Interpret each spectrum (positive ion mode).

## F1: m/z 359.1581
m/z 51.9382=2, 56.0041=3, 141.1364=3, 151.0531=3, 204.0633=44 = C9H11NNaO3+, 206.0420=12 = C8H9NNaO4+, 238.0324=3, 260.9252=3, 334.2707=3, 359.1568=100 = C17H24N2NaO5+ (precursor)
Annotation: Ion C17H24N2NaO5+, likely [M+Na]+ of C17H24N2O5; structure open. A better scan would help confirm this. RT = 190 s

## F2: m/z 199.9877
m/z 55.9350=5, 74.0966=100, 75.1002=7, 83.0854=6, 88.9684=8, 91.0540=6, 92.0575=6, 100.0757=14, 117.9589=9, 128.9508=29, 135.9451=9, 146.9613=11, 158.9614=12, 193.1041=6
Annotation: Reads as inorganic or metal-containing ion. RT = 192 s

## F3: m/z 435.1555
m/z 305.0919=12 = C12H19NO6S+•, 333.0896=1 = C16H17N2O4S+, 358.2810=1, 361.0795=5, 417.1444=4 = C19H26N2NaO5S+ (loss of H2O), 435.1557=100 = C19H28N2NaO6S+ (precursor)
Annotation: Best ion formula, uncertain: C19H28N2NaO6S+. RT = 194 s

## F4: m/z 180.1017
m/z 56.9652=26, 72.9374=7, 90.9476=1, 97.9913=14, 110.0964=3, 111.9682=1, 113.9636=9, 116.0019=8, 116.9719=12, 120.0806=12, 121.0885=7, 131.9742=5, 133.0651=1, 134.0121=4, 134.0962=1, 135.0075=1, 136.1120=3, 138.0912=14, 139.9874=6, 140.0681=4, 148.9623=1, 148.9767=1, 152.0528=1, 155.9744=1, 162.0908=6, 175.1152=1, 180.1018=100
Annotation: The ion is C10H14NO2+. RT = 195 s

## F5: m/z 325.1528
m/z 107.0075=3, 107.0496=4, 109.1019=3, 110.0711=19, 160.0757=100 = C10H10NO+, 161.0796=6, 202.0840=29 = C10H13NNaO2+, 261.0421=3, 278.2230=12, 279.2257=4, 325.1552=3 = C17H22N2NaO3+ (precursor)
Annotation: Best ion formula, uncertain: C17H22N2NaO3+. A better scan would help confirm this. RT = 196 s

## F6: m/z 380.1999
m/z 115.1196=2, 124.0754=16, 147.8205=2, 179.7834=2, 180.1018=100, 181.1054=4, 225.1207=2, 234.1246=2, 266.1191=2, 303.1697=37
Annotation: Ranked ion formulas (unconfirmed): C19H30N3O3S+ (score 0.63, explains 68%). The first would be C19H29N3O3S as [M+H]+. Assuming C19H30N3O3S+: assigned ions: 303.1697 C17H23N2O3+, 180.1018 C10H14NO2+, 124.0754 C7H10NO+. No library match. RT = 196 s

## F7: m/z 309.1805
m/z 55.0547=10 = C4H7+, 65.8902=5, 83.0856=41 = C6H11+, 126.0913=100 = C7H12NO+, 138.0903=5, 166.0861=30 = C9H12NO2+, 273.1822=7, 291.1691=44
Annotation: Ion C16H25N2O4+, likely [M+H]+ of C16H24N2O4; structure open. This ion alone may not settle the call. RT = 196 s

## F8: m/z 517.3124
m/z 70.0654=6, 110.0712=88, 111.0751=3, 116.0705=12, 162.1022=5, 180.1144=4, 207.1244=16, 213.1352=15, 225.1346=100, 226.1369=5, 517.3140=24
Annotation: Best ion formula, uncertain: C28H46NaO7+. A better scan would help confirm this. RT = 197 s

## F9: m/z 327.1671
m/z 127.8972=6, 148.0728=40 = C7H11NNaO+, 202.0836=100 = C10H13NNaO2+, 203.0881=7, 233.7510=7
Annotation: Best ion formula, uncertain: C17H24N2NaO3+. RT = 199 s

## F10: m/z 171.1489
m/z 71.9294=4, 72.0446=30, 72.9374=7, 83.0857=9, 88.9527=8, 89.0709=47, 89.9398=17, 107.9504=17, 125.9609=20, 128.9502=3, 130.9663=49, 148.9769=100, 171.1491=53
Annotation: Best ion formula, uncertain: C9H19N2O+. Some main peaks are unassigned, so the spectrum may be mixed. RT = 199 s

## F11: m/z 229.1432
m/z 67.0545=10 = C5H7+, 81.0699=12 = C6H9+, 91.0542=8 = C7H7+, 95.0857=7 = C7H11+, 97.0648=7 = C6H9O+, 105.0698=10 = C8H9+, 108.1231=6, 119.0853=11 = C9H11+, 121.1008=8 = C9H13+, 131.0854=8 = C10H11+ (loss of C2H10O4), 147.1167=100 = C11H15+ (loss of CH6O4), 157.1012=27 = C12H13+ (loss of H8O4), 165.1273=35 = C11H17O+ (loss of CH2O2 + H2O), 174.8931=6, 175.1118=25 = C12H15O+ (loss of 3 H2O), 229.1422=81 = C12H21O4+ (precursor)
Annotation: Probably FA 12:2;O2, C12H20O4, as [M+H]+. RT = 200 s

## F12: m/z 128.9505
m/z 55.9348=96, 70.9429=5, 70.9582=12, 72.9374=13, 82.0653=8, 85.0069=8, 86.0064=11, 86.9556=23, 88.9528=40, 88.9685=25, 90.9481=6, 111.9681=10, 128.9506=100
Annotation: Reads as inorganic or metal-containing ion. RT = 200 s

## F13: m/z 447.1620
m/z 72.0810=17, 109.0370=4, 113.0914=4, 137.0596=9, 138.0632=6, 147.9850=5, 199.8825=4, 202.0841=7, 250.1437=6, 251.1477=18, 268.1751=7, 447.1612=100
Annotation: Best ion formula, uncertain: C21H28NaO9+. This ion alone may not settle the call. RT = 201 s

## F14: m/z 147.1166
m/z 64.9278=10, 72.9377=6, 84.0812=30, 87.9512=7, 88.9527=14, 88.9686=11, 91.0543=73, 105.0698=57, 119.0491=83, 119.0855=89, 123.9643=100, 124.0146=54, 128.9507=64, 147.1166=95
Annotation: Mass differences fit C2H4 to 119.0855, C3H6 to 105.0698, C4H8 to 91.0543. Small ions: 119.0855 C9H11+, 105.0698 C8H9+, 91.0543 C7H7+. Commonly read as 91.0543 (benzyl or tropylium), though other structures fit. Formula: undetermined. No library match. RT = 203 s

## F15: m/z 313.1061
m/z 84.9597=10, 107.0492=25 = C7H7O+, 174.8999=5, 192.9099=9, 221.0966=9 = C16H13O+ (loss of C2H4O4), 225.0909=7 = C15H13O2+ (loss of C3H4O3), 248.9002=29, 249.0894=32, 253.0866=6 = C16H13O3+ (loss of C2H4O2), 266.9111=21, 267.1011=54 = C17H15O3+ (loss of CH2O2), 277.0859=28 = C18H13O3+ (loss of 2 H2O), 295.0961=100 = C18H15O4+ (loss of H2O), 296.0985=5, 313.1068=10 = C18H17O5+ (precursor)
Annotation: Ion C18H17O5+, likely [M+H]+ of C18H16O5; structure open. RT = 205 s

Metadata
Organism or sample type: Rattus norvegicus
Acquired on: Q Exactive
Preparation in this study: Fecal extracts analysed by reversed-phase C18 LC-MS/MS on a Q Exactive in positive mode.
Sample: treatment: control diet; material: feces
Project: ONR Primary - Rat - fecal
Accession: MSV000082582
